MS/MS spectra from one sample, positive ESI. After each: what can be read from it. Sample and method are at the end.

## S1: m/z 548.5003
107.0487	999	C7H7O+
149.0593	661	C9H9O2+
163.1115	107	C11H15O+
167.0701	70	C9H11O3+
264.2673	61	C18H34N+
530.5242	113
Result: Likely Irganox 1076, CCCCCCCCCCCCCCCCCCOC(=O)CCc1cc(C(C)(C)C)c(O)c(C(C)(C)C)c1 or a close isomer (C35H62O3, [M+NH4]+). Likely class: Fatty Acyls. (p = 0.80). Retention 23.2 min.
Chance of each structure for C35H62O3 [M+NH4]+: Irganox 1076, CCCCCCCCCCCCCCCCCCOC(=O)CCc1cc(C(C)(C)C)c(O)c(C(C)(C)C)c1: 80%; none of these: 20%

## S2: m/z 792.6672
252.2684	128	C17H34N+
264.2680	999	C18H34N+
265.2713	108
282.2787	125	C18H36NO+
614.6221	47	C42H80NO+
Result: Probably HexCer 42:2;O2, C48H91NO8, as [M+H-H2O]+. (p = 0.82). Retention 23.3 min.

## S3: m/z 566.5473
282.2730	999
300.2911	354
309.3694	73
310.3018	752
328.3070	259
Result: Best ion formula, uncertain: C36H72NO3+. This scan alone may not settle the call. Much of the strong signal is not assigned to this ion. Retention 23.3 min.

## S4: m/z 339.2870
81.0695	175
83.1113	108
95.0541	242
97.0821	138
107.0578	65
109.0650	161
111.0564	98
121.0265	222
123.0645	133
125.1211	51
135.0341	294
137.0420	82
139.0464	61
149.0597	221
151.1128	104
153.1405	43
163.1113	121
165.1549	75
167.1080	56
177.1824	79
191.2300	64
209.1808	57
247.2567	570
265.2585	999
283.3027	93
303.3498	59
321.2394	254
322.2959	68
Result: The ion is C21H39O3+. This scan alone may not settle the call. Much of the strong signal is not assigned to this ion. Retention 23.3 min.

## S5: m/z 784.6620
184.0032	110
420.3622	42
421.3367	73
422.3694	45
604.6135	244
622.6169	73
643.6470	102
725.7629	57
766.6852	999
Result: Best ion formula, uncertain: C46H90NO8+. This scan alone may not settle the call. Much of the strong signal is not assigned to this ion. Retention 23.3 min.

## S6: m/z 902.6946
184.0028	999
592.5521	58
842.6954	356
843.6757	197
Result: Tentatively the lipid PC O-46:7 (C54H96NO7P, [M+H]+). This scan alone may not settle the call. (p = 0.67). Retention 23.4 min.

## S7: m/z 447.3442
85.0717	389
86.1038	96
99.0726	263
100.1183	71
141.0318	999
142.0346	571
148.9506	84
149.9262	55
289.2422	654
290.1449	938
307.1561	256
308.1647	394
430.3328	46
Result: Best ion formula, uncertain: C28H47O4+. This scan alone may not settle the call. Much of the strong signal is not assigned to this ion. Retention 23.5 min.

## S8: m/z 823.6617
146.9816	139	C2H5NaO4P+
640.5994	999
641.6025	322
764.5917	450	C43H84NNaO6P+
765.5948	158
Result: Likely formula C46H93N2O6P ([M+Na]+, ion C46H93N2NaO6P+). (p = 0.90). Retention 23.5 min.

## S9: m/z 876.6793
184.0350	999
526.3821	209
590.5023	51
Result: Best ion formula, uncertain: C52H95NO7P+. This scan alone may not settle the call. Retention 23.6 min.

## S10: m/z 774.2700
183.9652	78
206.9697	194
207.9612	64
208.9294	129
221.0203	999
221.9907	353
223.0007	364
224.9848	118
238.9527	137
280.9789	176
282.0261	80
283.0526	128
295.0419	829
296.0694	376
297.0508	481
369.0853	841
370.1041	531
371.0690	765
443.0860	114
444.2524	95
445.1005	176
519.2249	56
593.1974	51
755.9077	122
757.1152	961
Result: Reads as siloxane background ion. This scan alone may not settle the call. (p = 0.93). Retention 23.7 min.

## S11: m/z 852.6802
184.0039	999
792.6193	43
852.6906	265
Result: Best ion formula, uncertain: C50H95NO7P+. This scan alone may not settle the call. Retention 23.8 min.

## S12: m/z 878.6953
184.0591	999	C8H10NO4+
818.7394	188
819.7324	139
Result: Likely formula C52H96NO7P ([M+H]+, ion C52H97NO7P+). This scan alone may not settle the call. (p = 0.75). Retention 23.8 min.

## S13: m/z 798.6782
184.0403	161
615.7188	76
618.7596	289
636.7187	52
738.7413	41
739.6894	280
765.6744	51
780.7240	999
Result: Best ion formula, uncertain: C47H92NO8+. This scan alone may not settle the call. Retention 23.9 min.

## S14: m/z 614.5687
93.0696	40	C7H9+
97.1005	50	C7H13+
121.1011	60	C9H13+
133.0855	128
135.1169	41	C10H15+
227.2001	74	C14H27O2+
264.2680	999	C18H34N+
278.2831	40	C19H36N+
368.3878	170	C24H50NO+
392.3877	616
596.3962	70
Result: Best ion formula, uncertain: C37H76NO5+. (p = 0.57). Retention 24.0 min.

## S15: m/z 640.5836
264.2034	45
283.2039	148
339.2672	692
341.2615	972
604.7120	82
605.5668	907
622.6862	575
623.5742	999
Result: Best ion formula, uncertain: C39H78NO5+. This scan alone may not settle the call. Much of the strong signal is not assigned to this ion. Retention 24.1 min.

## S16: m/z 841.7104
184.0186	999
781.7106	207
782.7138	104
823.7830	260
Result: The ion is C49H98N2O6P+. This scan alone may not settle the call. Retention 24.2 min.

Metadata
Instrument: LTQ Velos ETD
Preparation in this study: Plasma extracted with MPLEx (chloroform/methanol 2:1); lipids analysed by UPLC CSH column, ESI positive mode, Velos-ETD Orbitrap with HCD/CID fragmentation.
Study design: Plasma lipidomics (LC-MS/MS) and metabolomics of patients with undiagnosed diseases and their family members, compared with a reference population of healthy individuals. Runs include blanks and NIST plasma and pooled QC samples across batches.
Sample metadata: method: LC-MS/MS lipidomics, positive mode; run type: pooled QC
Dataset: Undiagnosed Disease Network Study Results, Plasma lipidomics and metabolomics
